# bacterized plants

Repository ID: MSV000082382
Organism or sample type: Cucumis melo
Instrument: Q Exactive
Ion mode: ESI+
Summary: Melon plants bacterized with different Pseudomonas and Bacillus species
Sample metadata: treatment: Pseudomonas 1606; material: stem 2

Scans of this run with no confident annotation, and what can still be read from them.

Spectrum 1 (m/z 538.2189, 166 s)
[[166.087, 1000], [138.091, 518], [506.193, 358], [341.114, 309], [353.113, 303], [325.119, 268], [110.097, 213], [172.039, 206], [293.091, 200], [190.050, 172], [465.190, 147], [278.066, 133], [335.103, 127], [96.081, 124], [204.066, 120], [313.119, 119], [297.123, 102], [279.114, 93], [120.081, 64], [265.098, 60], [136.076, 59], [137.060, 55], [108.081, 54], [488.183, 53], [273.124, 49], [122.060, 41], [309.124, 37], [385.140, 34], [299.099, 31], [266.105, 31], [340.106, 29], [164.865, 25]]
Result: Likely formula C28H31N3O8 ([M+H]+, ion C28H32N3O8+). Confidence 0.82.
Peak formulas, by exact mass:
  m/z 96.081 C6H10N+
  m/z 108.081 C7H10N+
  m/z 110.097 C7H12N+
  m/z 120.081 C8H10N+
  m/z 122.060 C7H8NO+
  m/z 136.076 C8H10NO+
  m/z 137.060 C8H9O2+
  m/z 138.091 C8H12NO+
  m/z 166.087 C9H12NO2+
  m/z 172.039 C10H6NO2+
  m/z 190.050 C10H8NO3+
  m/z 204.066 C11H10NO3+
  m/z 265.098 C16H13N2O2+
  m/z 273.124 C15H17N2O3+
  m/z 278.066 C13H12NO6+
  m/z 279.114 C17H15N2O2+
  m/z 293.091 C17H13N2O3+
  m/z 297.123 C17H17N2O3+
  m/z 313.119 C17H17N2O4+
  m/z 325.119 C18H17N2O4+
  m/z 335.103 C19H15N2O4+
  m/z 341.114 C18H17N2O5+
  m/z 353.113 C19H17N2O5+
  m/z 465.190 C27H29O7+
  m/z 488.183 C27H26N3O6+
  m/z 506.193 C27H28N3O7+

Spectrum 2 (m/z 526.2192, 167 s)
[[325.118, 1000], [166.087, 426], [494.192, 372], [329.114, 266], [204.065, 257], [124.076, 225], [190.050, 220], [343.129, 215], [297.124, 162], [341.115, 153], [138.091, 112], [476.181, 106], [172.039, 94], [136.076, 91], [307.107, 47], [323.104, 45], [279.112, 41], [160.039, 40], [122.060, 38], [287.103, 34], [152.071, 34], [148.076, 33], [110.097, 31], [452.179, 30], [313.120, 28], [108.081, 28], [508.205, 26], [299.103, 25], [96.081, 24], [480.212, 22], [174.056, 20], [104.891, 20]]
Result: Likely formula C27H31N3O8 ([M+H]+, ion C27H32N3O8+). Likely class: Tetrapyrroles and derivatives. Confidence 0.85.
Peak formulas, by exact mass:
  m/z 124.076 C7H10NO+
  m/z 136.076 C8H10NO+
  m/z 138.091 C8H12NO+
  m/z 166.087 C9H12NO2+
  m/z 172.039 C10H6NO2+
  m/z 190.050 C10H8NO3+
  m/z 204.065 C11H10NO3+
  m/z 279.112 C17H15N2O2+
  m/z 297.124 C17H17N2O3+
  m/z 323.104 C18H15N2O4+
  m/z 325.118 C18H17N2O4+
  m/z 329.114 C17H17N2O5+
  m/z 341.115 C18H17N2O5+
  m/z 343.129 C18H19N2O5+
  m/z 476.181 C26H26N3O6+
  m/z 494.192 C26H28N3O7+

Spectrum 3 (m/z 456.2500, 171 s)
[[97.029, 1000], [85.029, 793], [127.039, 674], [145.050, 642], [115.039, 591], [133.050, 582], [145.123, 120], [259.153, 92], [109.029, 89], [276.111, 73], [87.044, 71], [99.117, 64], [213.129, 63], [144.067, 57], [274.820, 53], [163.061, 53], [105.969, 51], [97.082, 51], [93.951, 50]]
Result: Formula candidates: C25H34N3O5+, score 0.80. Top candidate: [M+H]+ of C25H33N3O5. If C25H34N3O5+: fragment formulas: 259.153 C13H23O5+, 163.061 C6H11O5+, 145.123 C8H17O2+, 145.050 C6H9O4+, 144.067 C6H10NO3+, 133.050 C5H9O4+, 127.039 C6H7O3+, 115.039 C5H7O3+, 109.029 C6H5O2+, 99.117 C7H15+, 97.029 C5H5O2+, 87.044 C4H7O2+, 85.029 C4H5O2+.

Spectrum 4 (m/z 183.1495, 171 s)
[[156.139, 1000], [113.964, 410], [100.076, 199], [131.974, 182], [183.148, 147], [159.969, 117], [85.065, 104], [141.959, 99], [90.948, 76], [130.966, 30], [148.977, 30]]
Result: Likely formula C10H18N2O ([M+H]+, ion C10H19N2O+). A better scan would help confirm this. Confidence 0.93.
Peak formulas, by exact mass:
  m/z 85.065 C5H9O+
  m/z 100.076 C5H10NO+
  m/z 156.139 C9H18NO+
  m/z 183.148 C10H19N2O+ (precursor)

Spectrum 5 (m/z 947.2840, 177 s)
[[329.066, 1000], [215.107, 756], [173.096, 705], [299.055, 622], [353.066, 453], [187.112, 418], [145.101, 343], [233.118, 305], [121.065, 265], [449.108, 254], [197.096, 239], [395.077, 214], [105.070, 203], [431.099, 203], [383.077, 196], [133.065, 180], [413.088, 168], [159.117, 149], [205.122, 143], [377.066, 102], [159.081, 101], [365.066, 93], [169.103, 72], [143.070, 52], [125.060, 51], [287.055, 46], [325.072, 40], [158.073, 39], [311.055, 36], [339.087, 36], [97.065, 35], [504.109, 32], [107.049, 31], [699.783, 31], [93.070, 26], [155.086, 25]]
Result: Small ions: 159.117 C12H15+, 145.101 C11H13+, 143.070 C7H11O3+, 125.060 C7H9O2+, 121.065 C8H9O+, 105.070 C8H9+.

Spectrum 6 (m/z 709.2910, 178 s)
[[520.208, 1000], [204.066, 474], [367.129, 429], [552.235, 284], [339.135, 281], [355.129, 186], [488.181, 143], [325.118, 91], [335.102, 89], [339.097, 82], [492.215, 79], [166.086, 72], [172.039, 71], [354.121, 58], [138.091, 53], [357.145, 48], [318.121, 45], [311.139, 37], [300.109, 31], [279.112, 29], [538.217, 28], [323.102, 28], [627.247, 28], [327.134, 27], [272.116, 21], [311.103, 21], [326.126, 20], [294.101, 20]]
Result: Small ions: 138.091 C8H12NO+.

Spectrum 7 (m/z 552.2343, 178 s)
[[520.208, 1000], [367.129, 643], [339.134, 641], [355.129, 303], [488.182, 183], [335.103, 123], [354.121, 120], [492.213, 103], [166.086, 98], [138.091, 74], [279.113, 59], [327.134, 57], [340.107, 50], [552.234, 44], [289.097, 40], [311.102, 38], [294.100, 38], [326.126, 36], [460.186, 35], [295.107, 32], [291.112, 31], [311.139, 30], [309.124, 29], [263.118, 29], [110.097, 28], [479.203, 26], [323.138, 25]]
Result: Likely formula C29H33N3O8 ([M+H]+, ion C29H34N3O8+). Likely class: Tetrapyrroles and derivatives. Confidence 0.76.
Peak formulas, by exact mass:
  m/z 138.091 C8H12NO+
  m/z 166.086 C9H12NO2+
  m/z 279.113 C17H15N2O2+
  m/z 289.097 C18H13N2O2+
  m/z 327.134 C18H19N2O4+
  m/z 335.103 C19H15N2O4+
  m/z 339.134 C19H19N2O4+
  m/z 354.121 C19H18N2O5+•
  m/z 355.129 C19H19N2O5+
  m/z 367.129 C20H19N2O5+
  m/z 488.182 C27H26N3O6+
  m/z 492.213 C27H30N3O6+
  m/z 520.208 C28H30N3O7+
  m/z 552.234 C29H34N3O8+ (precursor)

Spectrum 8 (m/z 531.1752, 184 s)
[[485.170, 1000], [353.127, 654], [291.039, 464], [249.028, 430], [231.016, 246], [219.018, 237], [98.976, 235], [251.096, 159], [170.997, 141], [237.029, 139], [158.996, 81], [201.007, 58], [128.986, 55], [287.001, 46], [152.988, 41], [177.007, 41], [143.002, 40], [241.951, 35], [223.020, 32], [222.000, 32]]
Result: Best ion formula, uncertain: C27H28N2NaO8+. This ion alone may not settle the call. Confidence 0.58.
Peak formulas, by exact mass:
  m/z 291.039 C14H8N2NaO4+
  m/z 353.127 C21H18N2NaO2+
  m/z 485.170 C26H26N2NaO6+

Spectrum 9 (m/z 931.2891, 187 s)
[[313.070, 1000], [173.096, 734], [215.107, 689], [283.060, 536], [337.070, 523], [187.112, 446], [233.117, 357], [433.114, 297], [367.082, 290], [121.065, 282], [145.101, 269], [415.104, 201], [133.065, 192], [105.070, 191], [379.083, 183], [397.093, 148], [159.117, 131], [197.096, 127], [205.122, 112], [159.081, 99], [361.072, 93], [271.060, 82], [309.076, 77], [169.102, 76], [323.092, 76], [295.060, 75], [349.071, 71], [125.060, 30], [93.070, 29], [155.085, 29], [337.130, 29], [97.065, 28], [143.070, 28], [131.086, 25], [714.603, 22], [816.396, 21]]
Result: Small ions: 169.102 C13H13+, 159.117 C12H15+, 145.101 C11H13+, 121.065 C8H9O+, 105.070 C8H9+.

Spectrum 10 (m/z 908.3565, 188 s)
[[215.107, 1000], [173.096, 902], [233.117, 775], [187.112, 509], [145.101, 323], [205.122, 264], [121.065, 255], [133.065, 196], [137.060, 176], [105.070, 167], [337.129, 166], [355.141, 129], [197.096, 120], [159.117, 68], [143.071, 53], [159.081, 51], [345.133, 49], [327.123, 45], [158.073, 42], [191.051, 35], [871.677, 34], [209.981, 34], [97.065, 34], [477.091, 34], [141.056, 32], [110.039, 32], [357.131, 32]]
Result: Small ions: 159.117 C12H15+, 145.101 C11H13+, 143.071 C7H11O3+, 121.065 C8H9O+, 105.070 C8H9+.

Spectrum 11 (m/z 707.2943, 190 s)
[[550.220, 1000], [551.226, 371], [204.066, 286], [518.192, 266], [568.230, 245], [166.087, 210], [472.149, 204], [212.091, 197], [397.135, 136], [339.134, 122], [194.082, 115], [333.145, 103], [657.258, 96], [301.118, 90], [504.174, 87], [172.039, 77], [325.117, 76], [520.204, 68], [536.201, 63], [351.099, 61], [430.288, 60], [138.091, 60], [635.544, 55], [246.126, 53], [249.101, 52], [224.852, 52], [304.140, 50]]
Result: Likely formula C36H42N4O11 ([M+H]+, ion C36H43N4O11+). Confidence 0.72.
Peak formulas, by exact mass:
  m/z 138.091 C8H12NO+
  m/z 166.087 C9H12NO2+
  m/z 172.039 C10H6NO2+
  m/z 194.082 C10H12NO3+
  m/z 204.066 C11H10NO3+
  m/z 212.091 C8H12N4O3+•
  m/z 301.118 C16H17N2O4+
  m/z 304.140 C13H22NO7+
  m/z 333.145 C17H21N2O5+
  m/z 339.134 C19H19N2O4+
  m/z 351.099 C19H15N2O5+
  m/z 397.135 C16H21N4O8+
  m/z 472.149 C26H22N3O6+
  m/z 518.192 C28H28N3O7+
  m/z 550.220 C29H32N3O8+
  m/z 568.230 C29H34N3O9+
  m/z 657.258 C35H37N4O9+

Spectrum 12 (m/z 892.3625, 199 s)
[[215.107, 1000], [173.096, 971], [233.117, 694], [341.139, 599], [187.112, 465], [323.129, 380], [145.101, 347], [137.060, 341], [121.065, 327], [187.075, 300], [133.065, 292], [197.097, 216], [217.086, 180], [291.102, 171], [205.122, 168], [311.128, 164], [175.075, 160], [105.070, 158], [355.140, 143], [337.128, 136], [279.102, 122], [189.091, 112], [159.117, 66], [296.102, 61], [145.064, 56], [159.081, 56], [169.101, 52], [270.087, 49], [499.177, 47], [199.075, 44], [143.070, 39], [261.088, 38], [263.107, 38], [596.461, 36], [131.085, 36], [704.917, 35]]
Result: Best ion formula, uncertain: C43H58NO19+. A better scan would help confirm this. Confidence 0.79.
Peak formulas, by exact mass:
  m/z 105.070 C8H9+
  m/z 121.065 C8H9O+
  m/z 133.065 C9H9O+
  m/z 137.060 C8H9O2+
  m/z 145.064 C10H9O+
  m/z 145.101 C11H13+
  m/z 159.081 C11H11O+
  m/z 159.117 C12H15+
  m/z 169.101 C13H13+
  m/z 173.096 C12H13O+
  m/z 175.075 C11H11O2+
  m/z 187.075 C12H11O2+
  m/z 187.112 C13H15O+
  m/z 189.091 C12H13O2+
  m/z 197.097 C14H13O+
  m/z 199.075 C13H11O2+
  m/z 205.122 C13H17O2+
  m/z 215.107 C14H15O2+
  m/z 217.086 C13H13O3+
  m/z 233.117 C14H17O3+
  m/z 279.102 C18H15O3+
  m/z 291.102 C19H15O3+
  m/z 311.128 C19H19O4+
  m/z 323.129 C20H19O4+
  m/z 337.128 C17H21O7+
  m/z 341.139 C20H21O5+
  m/z 355.140 C17H23O8+

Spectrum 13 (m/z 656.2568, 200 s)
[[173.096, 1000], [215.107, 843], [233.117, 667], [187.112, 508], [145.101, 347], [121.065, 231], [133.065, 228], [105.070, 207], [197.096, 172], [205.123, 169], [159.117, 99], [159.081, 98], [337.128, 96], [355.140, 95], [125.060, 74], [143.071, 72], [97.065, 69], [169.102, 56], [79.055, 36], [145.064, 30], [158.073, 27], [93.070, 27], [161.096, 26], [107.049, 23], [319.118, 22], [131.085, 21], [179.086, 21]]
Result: Formula candidates: C30H42NO15+, score 0.82. Top candidate: [M+NH4]+ of C30H38O15. If C30H42NO15+: main product ions: 355.140 C17H23O8+, 337.128 C17H21O7+, 233.117 C14H17O3+, 215.107 C14H15O2+, 205.123 C13H17O2+, 197.096 C14H13O+, 187.112 C13H15O+, 173.096 C12H13O+, 169.102 C13H13+, 159.117 C12H15+, 159.081 C11H11O+, 145.101 C11H13+, 143.071 C7H11O3+, 133.065 C9H9O+, 125.060 C7H9O2+, 121.065 C8H9O+, 105.070 C8H9+, 97.065 C6H9O+.

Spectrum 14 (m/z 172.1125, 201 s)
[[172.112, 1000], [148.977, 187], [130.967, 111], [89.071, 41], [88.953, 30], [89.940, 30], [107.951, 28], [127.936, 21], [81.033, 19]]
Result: Reads as inorganic or metal-containing ion. Confidence 0.80.

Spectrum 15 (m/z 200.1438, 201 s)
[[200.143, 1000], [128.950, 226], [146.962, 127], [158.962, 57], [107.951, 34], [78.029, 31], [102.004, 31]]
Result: Reads as inorganic or metal-containing ion. Confidence 0.80.

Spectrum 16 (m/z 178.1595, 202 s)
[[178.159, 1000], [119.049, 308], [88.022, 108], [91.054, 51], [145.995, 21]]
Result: Best ion formula, uncertain: C12H20N+.
